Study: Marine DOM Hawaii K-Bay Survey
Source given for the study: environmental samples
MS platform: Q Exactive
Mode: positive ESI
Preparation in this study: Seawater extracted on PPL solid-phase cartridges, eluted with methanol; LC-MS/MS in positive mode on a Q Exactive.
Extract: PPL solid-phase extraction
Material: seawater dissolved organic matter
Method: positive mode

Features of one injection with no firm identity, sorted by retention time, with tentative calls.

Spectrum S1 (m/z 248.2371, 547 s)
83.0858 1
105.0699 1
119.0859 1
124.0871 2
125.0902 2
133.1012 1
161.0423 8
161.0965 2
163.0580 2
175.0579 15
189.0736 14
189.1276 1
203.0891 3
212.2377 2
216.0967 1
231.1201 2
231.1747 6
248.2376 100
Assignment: Low-mass fragments fit 133.1012 C10H13+, 119.0859 C9H11+, 105.0699 C8H9+, 83.0858 C6H11+.

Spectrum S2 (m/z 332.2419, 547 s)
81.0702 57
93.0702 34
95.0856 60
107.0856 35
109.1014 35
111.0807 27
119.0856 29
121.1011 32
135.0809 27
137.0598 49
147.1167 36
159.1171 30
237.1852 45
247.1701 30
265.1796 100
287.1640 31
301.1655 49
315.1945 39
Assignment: Tentative formulas, best first: C17H34NO5+ (score 0.23, explains 81%). Low-mass fragments fit 159.1171 C12H15+, 147.1167 C11H15+, 121.1011 C9H13+, 119.0856 C9H11+, 111.0807 C7H11O+, 109.1014 C8H13+, 107.0856 C8H11+, 95.0856 C7H11+, 93.0702 C7H9+, 81.0702 C6H9+.

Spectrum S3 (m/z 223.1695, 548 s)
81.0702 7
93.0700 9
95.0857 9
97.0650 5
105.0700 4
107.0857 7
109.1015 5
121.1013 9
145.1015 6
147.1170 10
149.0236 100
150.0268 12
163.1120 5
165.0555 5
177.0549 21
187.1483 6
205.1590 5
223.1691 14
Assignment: Ion formula C14H23O2+; adduct and structure open. Much of the strong signal is not assigned to this ion.

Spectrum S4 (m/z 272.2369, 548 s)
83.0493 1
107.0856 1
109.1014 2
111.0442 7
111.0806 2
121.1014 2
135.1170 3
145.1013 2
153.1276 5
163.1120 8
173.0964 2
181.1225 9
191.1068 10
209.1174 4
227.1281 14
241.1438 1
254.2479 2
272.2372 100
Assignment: Low-mass fragments fit 145.1013 C11H13+, 135.1170 C10H15+, 121.1014 C9H13+, 109.1014 C8H13+, 107.0856 C8H11+.

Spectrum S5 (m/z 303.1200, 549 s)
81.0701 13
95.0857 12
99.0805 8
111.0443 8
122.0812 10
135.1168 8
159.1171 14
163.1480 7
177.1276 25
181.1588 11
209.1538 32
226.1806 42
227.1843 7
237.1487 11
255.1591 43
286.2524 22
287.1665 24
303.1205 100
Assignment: Best ion formula, uncertain: C15H20NaO5+.

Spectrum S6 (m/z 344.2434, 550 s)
81.0701 30 C6H9+
95.0855 33 C7H11+
107.0856 24 C8H11+
111.0441 27 C6H7O2+
119.0857 21 C9H11+
121.1015 22 C9H13+
165.0913 20 C10H13O2+
249.1849 23 C16H25O2+ (C2H9NO3 lost)
259.1689 42 C17H23O2+ (CH11NO3 lost)
263.1636 37 C16H23O3+ (C2H11NO2 lost)
273.1852 23 C18H25O2+ (H9NO3 lost)
277.1796 100 C17H25O3+ (CH9NO2 lost)
278.1839 23
291.1954 92 C18H27O3+ (2 H2O + NH3 lost)
303.1200 46
309.2058 81 C18H29O4+ (H2O + NH3 lost)
310.2089 20
344.2383 73
Assignment: Best ion formula, uncertain: C18H34NO5+.

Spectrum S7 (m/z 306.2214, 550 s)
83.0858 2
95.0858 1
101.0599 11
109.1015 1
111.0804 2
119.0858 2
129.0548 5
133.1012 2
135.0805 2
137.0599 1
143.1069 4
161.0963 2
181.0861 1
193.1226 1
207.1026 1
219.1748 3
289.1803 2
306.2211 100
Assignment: Low-mass fragments fit 143.1069 C8H15O2+, 133.1012 C10H13+, 119.0858 C9H11+, 109.1015 C8H13+, 95.0858 C7H11+, 83.0858 C6H11+.

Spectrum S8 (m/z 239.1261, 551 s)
81.0703 20 C6H9+
91.0543 11 C7H7+
93.0699 10 C7H9+
95.0857 17 C7H11+
105.0701 14 C8H9+
107.0858 10 C8H11+
109.1014 12 C8H13+
119.0858 14 C9H11+
121.1014 13 C9H13+
123.0807 14 C8H11O+
133.1013 16 C10H13+
161.1328 38
165.0912 16 C10H13O2+ (CH7NaO2 lost)
175.1482 10
179.1431 11
189.1276 12
207.1384 37
239.1260 100 C11H20NaO4+ precursor
Assignment: Ion formula C11H20NaO4+; adduct and structure open. Another ion of the same compound would help confirm this.

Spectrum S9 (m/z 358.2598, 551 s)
81.0702 32 C6H9+
93.0701 28 C7H9+
95.0492 67 C6H7O+
95.0856 44 C7H11+
107.0856 31 C8H11+
109.0648 27 C7H9O+
109.1012 40 C8H13+
119.0853 39 C9H11+
121.1014 40 C9H13+
131.0856 23 C10H11+
137.0960 23 C9H13O+
172.1337 27 C9H18NO2+
196.9961 24
263.1632 44 C16H23O3+ (C3H13NO2 lost)
281.1751 37 C16H25O4+ (C3H11NO lost)
305.2111 100 C19H29O3+ (2 H2O + NH3 lost)
306.2154 32
358.2611 31 C19H36NO5+ precursor
Assignment: Best ion formula, uncertain: C19H36NO5+.

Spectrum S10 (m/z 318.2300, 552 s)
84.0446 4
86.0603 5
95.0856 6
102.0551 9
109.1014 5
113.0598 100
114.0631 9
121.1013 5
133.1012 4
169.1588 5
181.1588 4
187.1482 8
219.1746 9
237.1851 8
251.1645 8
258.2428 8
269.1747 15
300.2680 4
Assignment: Low-mass fragments fit 102.0551 C4H8NO2+, 95.0856 C7H11+.

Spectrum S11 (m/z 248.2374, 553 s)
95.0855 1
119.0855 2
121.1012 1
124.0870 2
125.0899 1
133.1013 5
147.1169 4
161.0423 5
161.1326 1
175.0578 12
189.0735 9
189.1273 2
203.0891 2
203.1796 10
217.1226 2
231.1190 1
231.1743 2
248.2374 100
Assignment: Losses from the precursor: C2H7N to 203.1796. Low-mass fragments fit 161.1326 C12H17+, 147.1169 C11H15+, 133.1013 C10H13+, 121.1012 C9H13+, 119.0855 C9H11+, 95.0855 C7H11+.

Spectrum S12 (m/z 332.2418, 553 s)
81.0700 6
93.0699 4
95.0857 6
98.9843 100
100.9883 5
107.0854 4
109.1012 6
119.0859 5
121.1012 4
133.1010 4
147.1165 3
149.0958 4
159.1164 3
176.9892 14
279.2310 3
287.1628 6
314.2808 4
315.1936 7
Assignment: Low-mass fragments fit 109.1012 C8H13+, 95.0857 C7H11+, 81.0700 C6H9+.

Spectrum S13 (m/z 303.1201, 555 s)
81.0701 19 C6H9+
95.0856 13 C7H11+
99.0806 6 C6H11O+
111.0442 6 C6H7O2+
125.0598 13 C7H9O2+
133.1013 6 C10H13+
135.1169 17 C10H15+
149.1326 10 C11H17+
159.1171 44 C12H15+
177.1276 100 C12H17O+
179.1432 11 C12H19O+
205.1225 15 C13H17O2+ (C2H3NaO3 lost)
209.1539 100
223.1332 18 C13H19O3+ (C2HNaO2 lost)
237.1487 10
255.1591 28
286.2510 9
303.1203 87 C15H20NaO5+ precursor
Assignment: Best ion formula, uncertain: C15H20NaO5+.

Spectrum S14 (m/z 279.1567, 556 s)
95.0856 1 C7H11+
121.1010 1 C9H13+
239.1254 2 C11H20NaO4+ (C3H4 lost)
247.1324 1
279.1566 100 C14H24NaO4+ precursor
Assignment: Best ion formula, uncertain: C14H24NaO4+.
Candidates for C14H24O4 [M+Na]+, with the chance of each: CC(=O)OC1CC(C(C)C)C(OC(C)=O)CC1C, p=5%; (2-acetyloxy-6-methyl-3-propan-2-ylcyclohexyl) acetate, CC(=O)OC1C(C)CCC(C(C)C)C1OC(C)=O, p=5%; COC1(OC)CCC2=C(C)C(O)CCC2(CO)C1, p=4%; none of these, p=86%

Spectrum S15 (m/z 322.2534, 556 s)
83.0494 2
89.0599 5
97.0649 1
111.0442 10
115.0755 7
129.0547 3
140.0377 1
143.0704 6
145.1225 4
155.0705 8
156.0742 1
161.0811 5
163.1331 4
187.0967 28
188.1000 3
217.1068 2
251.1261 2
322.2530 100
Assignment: Low-mass fragments fit 89.0599 C4H9O2+, 83.0494 C5H7O+. Often a marker: 89.0599 (polyethylene glycol unit); isomers are possible.

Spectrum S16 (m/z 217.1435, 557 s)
79.0545 8 C6H7+
81.0701 7 C6H9+
83.0857 20 C6H11+
93.0699 8 C7H9+
97.1013 74 C7H13+
98.1046 7
98.9843 11
107.0856 29 C8H11+
111.0804 7 C7H11O+
125.0962 100 C8H13O+ (C3H8O3 lost)
126.0996 10
135.0804 22 C9H11O+ (C2H10O3 lost)
143.0704 14 C7H11O3+ (C4H10O lost)
153.0911 17 C9H13O2+ (C2H8O2 lost)
157.1223 10 C9H17O2+ (C2H4O2 lost)
171.1018 5 C9H15O3+ (C2H6O lost)
203.1278 56 C10H19O4+ (CH2 lost)
204.1313 9
Assignment: [M+H]+ of C11H20O4, probably Dimethyl azelate, COC(=O)CCCCCCCC(=O)OC.
Candidates for C11H20O4 [M+H]+, with the chance of each: Dimethyl azelate, COC(=O)CCCCCCCC(=O)OC, p=70%; 10-Methoxy-10-oxodecanoic acid, COC(=O)CCCCCCCCC(=O)O, p=4%; none of these, p=26%

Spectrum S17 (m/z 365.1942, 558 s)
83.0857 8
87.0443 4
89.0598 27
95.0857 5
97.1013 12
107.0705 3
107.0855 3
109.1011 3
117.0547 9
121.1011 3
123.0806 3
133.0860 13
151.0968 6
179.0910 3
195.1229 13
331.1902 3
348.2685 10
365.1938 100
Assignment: Tentative formulas, best first: C20H29O6+ (score 0.23, explains 93%). Low-mass fragments fit 121.1011 C9H13+, 117.0547 C5H9O3+, 109.1011 C8H13+, 107.0855 C8H11+, 107.0705 C4H11O3+, 97.1013 C7H13+, 95.0857 C7H11+, 89.0598 C4H9O2+, 87.0443 C4H7O2+, 83.0857 C6H11+. Often a marker: 89.0598 (polyethylene glycol unit); isomers are possible.

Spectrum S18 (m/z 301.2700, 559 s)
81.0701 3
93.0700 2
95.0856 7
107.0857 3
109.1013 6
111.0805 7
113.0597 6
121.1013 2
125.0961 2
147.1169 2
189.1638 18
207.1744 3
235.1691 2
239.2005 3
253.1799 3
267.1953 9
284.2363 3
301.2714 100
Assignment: Low-mass fragments fit 95.0856 C7H11+, 93.0700 C7H9+, 81.0701 C6H9+.

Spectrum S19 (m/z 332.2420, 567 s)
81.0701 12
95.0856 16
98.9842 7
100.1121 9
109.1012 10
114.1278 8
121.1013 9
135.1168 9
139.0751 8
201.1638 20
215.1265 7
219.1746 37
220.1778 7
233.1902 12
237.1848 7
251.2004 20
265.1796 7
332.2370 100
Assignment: Tentative formulas, best first: C17H34NO5+ (score 0.34, explains 84%). Low-mass fragments fit 135.1168 C10H15+, 121.1013 C9H13+, 114.1278 C7H16N+, 109.1012 C8H13+, 100.1121 C6H14N+, 95.0856 C7H11+, 81.0701 C6H9+.

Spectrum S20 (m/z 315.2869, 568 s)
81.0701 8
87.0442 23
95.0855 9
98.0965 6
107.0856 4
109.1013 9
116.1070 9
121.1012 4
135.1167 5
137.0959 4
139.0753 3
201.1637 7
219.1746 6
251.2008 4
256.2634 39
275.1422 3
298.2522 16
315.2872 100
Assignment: Low-mass fragments fit 109.1013 C8H13+, 107.0856 C8H11+, 98.0965 C6H12N+, 95.0855 C7H11+, 87.0442 C4H7O2+, 81.0701 C6H9+.

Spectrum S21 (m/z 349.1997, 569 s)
81.0701 2 C6H9+
83.0856 1 C6H11+
89.0598 2
93.0698 2 C7H9+
95.0857 2 C7H11+
107.0855 2 C8H11+
113.0597 2 C6H9O2+
117.0547 4 C5H9O3+
119.0856 2 C9H11+
121.1012 2 C9H13+
133.1012 1 C10H13+
287.1995 2 C19H27O2+ (CH2O3 lost)
309.1395 2
315.1950 2
318.2786 2
327.1472 2
332.2362 2
349.1989 100 C20H29O5+ precursor
Assignment: Best ion formula, uncertain: C20H29O5+. A better scan would help confirm this.

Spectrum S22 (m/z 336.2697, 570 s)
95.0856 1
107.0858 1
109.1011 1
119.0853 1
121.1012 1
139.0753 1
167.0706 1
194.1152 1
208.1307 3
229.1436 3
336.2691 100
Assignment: Low-mass fragments fit 121.1012 C9H13+, 119.0853 C9H11+, 109.1011 C8H13+, 107.0858 C8H11+, 95.0856 C7H11+.

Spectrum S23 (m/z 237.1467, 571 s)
81.0701 10 C6H9+
93.0700 8 C7H9+
95.0856 14 C7H11+
107.0855 7 C8H11+
109.1012 8 C8H13+
119.0857 7 C9H11+
121.1012 9 C9H13+
135.1169 8 C10H15+
147.1169 7 C11H15+ (CH7NaO3 lost)
161.1327 11 C12H17+ (H5NaO3 lost)
175.1482 16
177.0910 21
179.1430 11 C12H19O+ (H3NaO2 lost)
197.1538 17 C12H21O2+ (HNaO lost)
201.1640 8
205.0861 17
219.1746 8
237.1470 100 C12H22NaO3+ precursor
Assignment: C12H22NaO3+; most likely C12H22O3 as [M+Na]+. No structure assigned. Another ion of the same compound would help confirm this.

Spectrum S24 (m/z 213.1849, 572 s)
79.0544 7 C6H7+
81.0701 49 C6H9+
83.0857 22 C6H11+
85.0649 6 C5H9O+
93.0700 19 C7H9+
95.0856 82 C7H11+
96.0889 7
97.1012 12 C7H13+
99.0805 10 C6H11O+
102.0009 34
107.0856 23 C8H11+
109.1012 21 C8H13+
113.0962 7 C7H13O+
121.1012 31
135.1168 26 C10H15+ (C3H10O2 lost)
137.1326 9 C10H17+ (C3H8O2 lost)
177.1638 18 C13H21+ (2 H2O lost)
213.1849 100 C13H25O2+ precursor
Assignment: C13H25O2+; most likely C13H24O2 as [M+H]+. No structure assigned.

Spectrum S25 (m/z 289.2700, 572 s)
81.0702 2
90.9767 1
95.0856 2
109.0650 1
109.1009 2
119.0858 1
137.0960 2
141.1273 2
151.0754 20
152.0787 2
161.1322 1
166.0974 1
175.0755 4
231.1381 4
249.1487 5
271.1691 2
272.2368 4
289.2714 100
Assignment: Low-mass fragments fit 81.0702 C6H9+.
